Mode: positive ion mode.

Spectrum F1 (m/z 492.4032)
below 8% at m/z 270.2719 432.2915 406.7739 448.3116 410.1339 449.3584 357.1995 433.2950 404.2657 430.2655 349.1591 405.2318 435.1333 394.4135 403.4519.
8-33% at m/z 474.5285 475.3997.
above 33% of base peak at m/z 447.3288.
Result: Best ion formula, uncertain: C30H54NO4+. This scan alone may not settle the call. Much of the strong signal is not assigned to this ion. Eluted at 4881 s.

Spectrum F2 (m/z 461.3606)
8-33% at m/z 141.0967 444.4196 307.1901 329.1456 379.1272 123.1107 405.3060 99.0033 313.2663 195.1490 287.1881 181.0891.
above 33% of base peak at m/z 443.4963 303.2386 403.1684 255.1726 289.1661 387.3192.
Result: Best ion formula, uncertain: C29H49O4+. Another ion of the same compound would help confirm this. Eluted at 4899 s.

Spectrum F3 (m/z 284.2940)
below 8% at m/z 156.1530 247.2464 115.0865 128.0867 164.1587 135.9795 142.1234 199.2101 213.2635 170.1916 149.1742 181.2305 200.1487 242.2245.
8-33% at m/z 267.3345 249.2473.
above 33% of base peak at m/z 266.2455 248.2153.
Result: Best ion formula, uncertain: C18H38NO+. Eluted at 4878 s.

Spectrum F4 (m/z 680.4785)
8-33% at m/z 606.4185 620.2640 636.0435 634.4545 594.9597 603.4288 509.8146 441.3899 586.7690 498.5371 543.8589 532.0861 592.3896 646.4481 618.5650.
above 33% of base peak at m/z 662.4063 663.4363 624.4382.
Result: Best ion formula, uncertain: C42H67NO4P+. Another ion of the same compound would help confirm this. Eluted at 4884 s.

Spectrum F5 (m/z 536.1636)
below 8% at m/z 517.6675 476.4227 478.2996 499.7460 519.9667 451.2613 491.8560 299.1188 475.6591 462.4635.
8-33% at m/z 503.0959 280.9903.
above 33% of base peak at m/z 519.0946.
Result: Likely siloxane background ion. This scan alone may not settle the call. (p = 0.93). Eluted at 4891 s.

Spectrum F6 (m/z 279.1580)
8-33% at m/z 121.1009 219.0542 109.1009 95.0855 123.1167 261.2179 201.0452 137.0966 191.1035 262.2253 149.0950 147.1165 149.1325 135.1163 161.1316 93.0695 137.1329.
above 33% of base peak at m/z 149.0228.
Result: Fragments: 149.0228 C8H5O3+, 121.1009 C9H13+, 109.1009 C8H13+. C16H23O4+; most likely C16H22O4 as [M+H]+. No structure assigned. Likely class: Benzene and substituted derivatives. (p = 0.89). Eluted at 4914 s.

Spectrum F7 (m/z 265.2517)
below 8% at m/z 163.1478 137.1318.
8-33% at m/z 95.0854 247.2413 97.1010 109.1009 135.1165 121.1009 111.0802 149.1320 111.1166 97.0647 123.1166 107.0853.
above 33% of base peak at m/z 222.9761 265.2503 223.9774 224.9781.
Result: Losses from the precursor: H2O to 247.2413. Fragments with one fitting formula: 135.1165 C10H15+, 121.1009 C9H13+, 109.1009 C8H13+, 97.1010 C7H13+, 95.0854 C7H11+. Eluted at 4923 s.

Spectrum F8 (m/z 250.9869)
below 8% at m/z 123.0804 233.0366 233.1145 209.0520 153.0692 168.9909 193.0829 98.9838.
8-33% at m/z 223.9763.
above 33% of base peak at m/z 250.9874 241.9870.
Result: Likely inorganic or metal-containing ion. (p = 0.80). Eluted at 4907 s.

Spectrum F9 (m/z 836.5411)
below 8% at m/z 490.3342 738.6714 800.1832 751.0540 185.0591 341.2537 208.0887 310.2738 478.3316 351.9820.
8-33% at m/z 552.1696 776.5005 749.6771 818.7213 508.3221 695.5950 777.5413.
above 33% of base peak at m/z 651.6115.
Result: Best ion formula, uncertain: C46H79NO10P+. This scan alone may not settle the call. Eluted at 4870 s.

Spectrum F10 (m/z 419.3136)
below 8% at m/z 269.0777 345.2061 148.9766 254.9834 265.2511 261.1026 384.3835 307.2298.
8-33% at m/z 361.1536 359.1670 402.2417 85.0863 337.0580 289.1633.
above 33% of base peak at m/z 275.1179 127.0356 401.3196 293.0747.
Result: Best ion formula, uncertain: C26H43O4+. Much of the strong signal is not assigned to this ion. Eluted at 4925 s.

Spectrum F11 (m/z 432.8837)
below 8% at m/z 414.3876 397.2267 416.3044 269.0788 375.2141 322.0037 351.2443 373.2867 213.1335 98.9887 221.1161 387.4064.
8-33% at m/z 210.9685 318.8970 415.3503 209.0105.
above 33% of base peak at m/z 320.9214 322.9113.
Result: Likely inorganic or metal-containing ion. (p = 0.80). Eluted at 4923 s.

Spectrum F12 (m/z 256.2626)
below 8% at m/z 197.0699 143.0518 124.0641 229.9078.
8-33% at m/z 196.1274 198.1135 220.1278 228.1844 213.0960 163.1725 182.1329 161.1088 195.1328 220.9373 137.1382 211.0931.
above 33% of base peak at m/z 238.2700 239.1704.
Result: Best ion formula, uncertain: C16H34NO+. Eluted at 4879 s.

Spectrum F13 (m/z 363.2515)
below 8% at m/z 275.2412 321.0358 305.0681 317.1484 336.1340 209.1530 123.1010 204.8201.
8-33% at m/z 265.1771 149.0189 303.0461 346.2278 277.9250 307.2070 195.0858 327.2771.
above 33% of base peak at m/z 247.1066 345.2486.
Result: Best ion formula, uncertain: C22H35O4+. Much of the strong signal is not assigned to this ion. Eluted at 4887 s.

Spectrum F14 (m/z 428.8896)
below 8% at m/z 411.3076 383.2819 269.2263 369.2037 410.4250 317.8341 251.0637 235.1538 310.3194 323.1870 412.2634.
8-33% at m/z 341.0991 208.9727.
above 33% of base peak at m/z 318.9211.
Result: Likely Tris(1,3-dichloro-2-propyl) phosphate, O=P(OC(CCl)CCl)(OC(CCl)CCl)OC(CCl)CCl (C9H15Cl6O4P, [M+H]+). Likely class: Organic phosphoric acids and derivatives. This scan alone may not settle the call. (p = 0.75). Eluted at 4888 s.
Possible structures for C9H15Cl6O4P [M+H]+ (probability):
- Tris(1,3-dichloro-2-propyl) phosphate, O=P(OC(CCl)CCl)(OC(CCl)CCl)OC(CCl)CCl: 0.75
- none of these: 0.25

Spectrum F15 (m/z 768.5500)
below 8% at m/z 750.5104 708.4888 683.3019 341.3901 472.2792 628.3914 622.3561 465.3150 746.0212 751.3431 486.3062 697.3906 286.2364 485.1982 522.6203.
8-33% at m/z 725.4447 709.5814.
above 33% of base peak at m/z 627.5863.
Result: Best ion formula, uncertain: C43H79NO8P+. (p = 0.53). Eluted at 4868 s.

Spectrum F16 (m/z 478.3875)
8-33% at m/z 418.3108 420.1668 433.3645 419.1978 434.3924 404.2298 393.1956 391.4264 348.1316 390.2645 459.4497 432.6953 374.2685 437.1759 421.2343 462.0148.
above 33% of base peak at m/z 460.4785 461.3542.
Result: Best ion formula, uncertain: C29H52NO4+. Eluted at 4893 s.

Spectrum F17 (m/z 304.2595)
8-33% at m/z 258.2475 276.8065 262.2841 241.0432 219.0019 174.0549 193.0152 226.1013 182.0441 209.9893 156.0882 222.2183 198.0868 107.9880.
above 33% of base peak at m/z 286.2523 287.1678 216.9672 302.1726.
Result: The ion is C18H35NNaO+. Another ion of the same compound would help confirm this. Eluted at 4874 s.

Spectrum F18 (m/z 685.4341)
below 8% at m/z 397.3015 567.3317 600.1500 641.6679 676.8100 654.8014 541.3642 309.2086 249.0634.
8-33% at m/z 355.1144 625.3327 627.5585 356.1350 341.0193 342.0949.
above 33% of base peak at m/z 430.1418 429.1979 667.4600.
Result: The ion is C42H63NaO4P+. Another ion of the same compound would help confirm this. Eluted at 4875 s.

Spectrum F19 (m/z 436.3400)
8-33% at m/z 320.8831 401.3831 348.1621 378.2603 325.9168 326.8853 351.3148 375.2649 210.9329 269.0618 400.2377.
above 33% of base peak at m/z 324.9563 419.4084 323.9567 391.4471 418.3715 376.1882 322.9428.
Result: Best ion formula, uncertain: C26H46NO4+. Much of the strong signal is not assigned to this ion. Eluted at 4914 s.

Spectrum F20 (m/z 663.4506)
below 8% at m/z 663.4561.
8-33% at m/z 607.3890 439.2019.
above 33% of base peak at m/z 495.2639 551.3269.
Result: Likely Tris(2,4-di-tert-butylphenyl)phosphate, CC(C)(C)c1ccc(OP(=O)(Oc2ccc(C(C)(C)C)cc2C(C)(C)C)Oc2ccc(C(C)(C)C)cc2C(C)(C)C)c(C(C)(C)C)c1 (C42H63O4P, [M+H]+). Likely class: Organic phosphoric acids and derivatives. (p = 0.80). Eluted at 4909 s.
Possible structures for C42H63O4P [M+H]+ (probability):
- Tris(2,4-di-tert-butylphenyl)phosphate, CC(C)(C)c1ccc(OP(=O)(Oc2ccc(C(C)(C)C)cc2C(C)(C)C)Oc2ccc(C(C)(C)C)cc2C(C)(C)C)c(C(C)(C)C)c1: 0.80
- tris(3,5-ditert-butylphenyl) phosphate, CC(C)(C)c1cc(OP(=O)(Oc2cc(C(C)(C)C)cc(C(C)(C)C)c2)Oc2cc(C(C)(C)C)cc(C(C)(C)C)c2)cc(C(C)(C)C)c1: 0.04
- none of these: 0.16

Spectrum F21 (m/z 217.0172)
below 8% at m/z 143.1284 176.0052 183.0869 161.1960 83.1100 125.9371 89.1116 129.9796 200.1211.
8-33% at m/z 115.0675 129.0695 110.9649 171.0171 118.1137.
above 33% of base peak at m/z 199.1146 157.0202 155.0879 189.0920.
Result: Unknown. Eluted at 4931 s.

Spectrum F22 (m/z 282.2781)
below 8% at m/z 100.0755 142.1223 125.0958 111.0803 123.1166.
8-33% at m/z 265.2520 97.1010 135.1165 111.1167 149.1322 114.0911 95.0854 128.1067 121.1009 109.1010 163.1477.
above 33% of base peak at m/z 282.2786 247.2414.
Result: Tentatively the lipid FA 18:1 amide (C18H35NO, [M+H]+). (p = 0.50). Eluted at 4926 s.

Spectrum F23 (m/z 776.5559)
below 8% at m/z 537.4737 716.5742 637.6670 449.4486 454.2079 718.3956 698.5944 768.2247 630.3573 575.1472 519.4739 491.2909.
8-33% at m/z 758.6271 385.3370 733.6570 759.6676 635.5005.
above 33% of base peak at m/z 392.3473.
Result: Best ion formula, uncertain: C45H79NO7P+. This scan alone may not settle the call. Eluted at 4871 s.

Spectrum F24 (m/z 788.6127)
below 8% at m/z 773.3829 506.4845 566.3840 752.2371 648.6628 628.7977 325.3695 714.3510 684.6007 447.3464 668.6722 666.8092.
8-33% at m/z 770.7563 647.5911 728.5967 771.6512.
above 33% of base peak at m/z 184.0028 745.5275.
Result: Assigned ions: 728.5967 C42H83NO6P+, 648.6628 C43H86NO2+. Best ion formula, uncertain: C44H87NO8P+. Eluted at 4872 s.

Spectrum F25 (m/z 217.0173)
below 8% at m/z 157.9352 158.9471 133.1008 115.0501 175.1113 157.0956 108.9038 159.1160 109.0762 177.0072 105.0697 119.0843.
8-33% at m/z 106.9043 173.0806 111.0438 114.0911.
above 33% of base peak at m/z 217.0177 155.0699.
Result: Fragments with one fitting formula: 111.0438 C6H7O2+. Eluted at 4864 s.

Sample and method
Species: Mus musculus
Instrument: LTQ Orbitrap Velos
Time: 6 days
Material: brain cortex
Method: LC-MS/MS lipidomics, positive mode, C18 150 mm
Extract: MPLEx chloroform/methanol, lipid phase
Treatment: West Nile virus E218A mutant
Strain: C57BL/6J
Project: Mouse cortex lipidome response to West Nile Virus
